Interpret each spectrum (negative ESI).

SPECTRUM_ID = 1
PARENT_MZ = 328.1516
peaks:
74.0236|21 <C2H4NO2->
74.9360|14
82.0289|17 <C4H4NO->
95.0304|17
104.0337|23 <C3H6NO3->
127.0500|17 <C5H7N2O2->
223.1078|20 <C11H15N2O3->
266.1518|29 <C13H20N3O3->
298.1406|58 <C13H20N3O5->
328.1518|100 <C14H22N3O6- precursor>
Interpretation: Likely formula C14H23N3O6 ([M-H]-, ion C14H22N3O6-). Retention time: 2.3 min. Collision energy 57.

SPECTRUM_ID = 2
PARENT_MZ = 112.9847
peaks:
68.9948|100 <CF3->
Interpretation: [M-H]- of C2HF3O2; best candidate, uncertain: Trifluoroacetic acid, O=C(O)C(F)(F)F. Retention time: 2.4 min. Collision energy 57.
Chance of each structure for C2HF3O2 [M-H]-: Trifluoroacetic acid, O=C(O)C(F)(F)F, p=0.61; none of these, p=0.39

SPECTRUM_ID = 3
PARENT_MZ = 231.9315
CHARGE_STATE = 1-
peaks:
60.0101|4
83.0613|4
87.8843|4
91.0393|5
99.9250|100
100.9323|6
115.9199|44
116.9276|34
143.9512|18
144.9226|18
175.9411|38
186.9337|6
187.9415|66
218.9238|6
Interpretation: Likely inorganic or metal-containing ion. Retention time: 2.5 min. Collision energy 57.

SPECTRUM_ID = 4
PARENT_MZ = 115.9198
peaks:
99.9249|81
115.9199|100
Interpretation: Likely inorganic or metal-containing ion. Retention time: 2.5 min. Collision energy 57.

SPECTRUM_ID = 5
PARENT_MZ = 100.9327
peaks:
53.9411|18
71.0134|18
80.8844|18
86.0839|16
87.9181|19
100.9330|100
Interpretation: Likely inorganic or metal-containing ion. Retention time: 2.5 min. Collision energy 57.

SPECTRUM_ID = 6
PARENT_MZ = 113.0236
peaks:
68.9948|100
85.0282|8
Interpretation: Likely formula C5H6O3 ([M-H]-, ion C5H5O3-). Some main peaks are unassigned, so the spectrum may be mixed. The spectrum may be mixed. Retention time: 2.5 min. Collision energy 57.

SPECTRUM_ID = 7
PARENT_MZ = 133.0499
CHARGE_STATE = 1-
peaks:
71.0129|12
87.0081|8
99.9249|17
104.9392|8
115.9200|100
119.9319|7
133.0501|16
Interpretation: Tentative composition C5H9O4-. Some main peaks are unassigned, so the spectrum may be mixed. Retention time: 2.5 min. Collision energy 57.

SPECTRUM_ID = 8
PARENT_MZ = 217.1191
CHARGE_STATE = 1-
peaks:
58.9776|5
130.0866|61 <C6H12NO2->
143.1181|16 <C7H15N2O->
187.1083|100 <C8H15N2O3->
217.1190|81 <C9H17N2O4- precursor>
Interpretation: [M-H]- of C9H18N2O4; probably Serylleucine, CC(C)CC(NC(=O)C(N)CO)C(=O)O or a near isomer. Retention time: 2.5 min. Collision energy 57.
Chance of each structure for C9H18N2O4 [M-H]-: Serylleucine, CC(C)CC(NC(=O)C(N)CO)C(=O)O, p=0.39; Ser-Ile, CCC(C)C(NC(=O)C(N)CO)C(=O)O, p=0.12; none of these, p=0.49

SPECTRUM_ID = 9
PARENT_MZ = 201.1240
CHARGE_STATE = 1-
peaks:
88.0395|47 <C3H6NO2->
127.0506|3 <C5H7N2O2->
140.1079|2 <C8H14NO->
157.1338|16 <C8H17N2O->
171.0407|4
201.1241|100 <C9H17N2O3- precursor>
Interpretation: [M-H]- of C9H18N2O3; probably Ala-Leu, CC(C)CC(NC(=O)C(C)N)C(=O)O or a near isomer. Class: Carboxylic acids and derivatives. Retention time: 2.6 min. Collision energy 57.
Chance of each structure for C9H18N2O3 [M-H]-: Ala-Leu, CC(C)CC(NC(=O)C(C)N)C(=O)O, p=0.76; Ala-Ile, CCC(C)C(NC(=O)C(C)N)C(=O)O, p=0.03; none of these, p=0.21

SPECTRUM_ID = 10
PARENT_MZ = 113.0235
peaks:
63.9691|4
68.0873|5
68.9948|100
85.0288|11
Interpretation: Composition C5H5O3-; not identified further. A better scan would help confirm this. Some main peaks are unassigned, so the spectrum may be mixed. The spectrum may be mixed. Retention time: 2.6 min. Collision energy 57.

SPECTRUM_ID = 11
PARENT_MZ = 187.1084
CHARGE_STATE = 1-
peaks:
73.0395|3 <C2H5N2O->
74.0236|13 <C2H4NO2->
88.0394|13 <C3H6NO2->
99.9250|5
116.0711|4 <C5H10NO2->
126.0918|6 <C7H12NO->
130.0865|8 <C6H12NO2->
143.0538|6
143.1183|41 <C7H15N2O->
177.1972|4
187.1083|100 <C8H15N2O3- precursor>
Interpretation: Likely formula C8H16N2O3 ([M-H]-, ion C8H15N2O3-). Class: Carboxylic acids and derivatives. Retention time: 2.6 min. Collision energy 57.
Chance of each structure for C8H16N2O3 [M-H]-: Gly-Leu, CC(C)CC(NC(=O)CN)C(=O)O, p=0.22; Ala-Val, CC(N)C(=O)NC(C(=O)O)C(C)C, p=0.09; Gly-Ile, CCC(C)C(NC(=O)CN)C(=O)O, p=0.06; none of these, p=0.63

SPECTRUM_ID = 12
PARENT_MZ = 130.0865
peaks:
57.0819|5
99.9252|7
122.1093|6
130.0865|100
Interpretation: Tentative composition C6H12NO2-. Possibly formed in the source. Retention time: 2.6 min. Collision energy 57.

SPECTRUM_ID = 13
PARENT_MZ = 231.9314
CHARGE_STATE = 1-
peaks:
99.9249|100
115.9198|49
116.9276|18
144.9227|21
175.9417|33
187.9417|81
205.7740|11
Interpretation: Likely inorganic or metal-containing ion. Retention time: 2.6 min. Collision energy 57.

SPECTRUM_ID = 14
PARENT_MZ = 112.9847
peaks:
68.9948|100 <CF3->
Interpretation: Likely Trifluoroacetic acid, O=C(O)C(F)(F)F (C2HF3O2, [M-H]-). Retention time: 2.6 min. Collision energy 57.
Chance of each structure for C2HF3O2 [M-H]-: Trifluoroacetic acid, O=C(O)C(F)(F)F, p=0.75; none of these, p=0.25

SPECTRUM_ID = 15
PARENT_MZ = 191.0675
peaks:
57.0336|5 <C3H5O->
85.0286|24 <C4H5O2->
87.0078|43 <C3H3O3->
111.0079|100 <C5H3O3->
129.0185|7 <C5H5O4->
Interpretation: Tentative composition C6H11N2O5-. The spectrum may be mixed. Retention time: 2.7 min. Collision energy 57.

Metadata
Instrument: Thermo Q Exactive HF hybrid Orbitrap
Study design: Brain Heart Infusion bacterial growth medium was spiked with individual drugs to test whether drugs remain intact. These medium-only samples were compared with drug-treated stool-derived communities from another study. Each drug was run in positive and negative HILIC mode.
Medium: Brain Heart Infusion
Dose: 20 µM
Treatment: Desipraminehydrochloride
Run type: medium control
Material: bacterial growth medium
Data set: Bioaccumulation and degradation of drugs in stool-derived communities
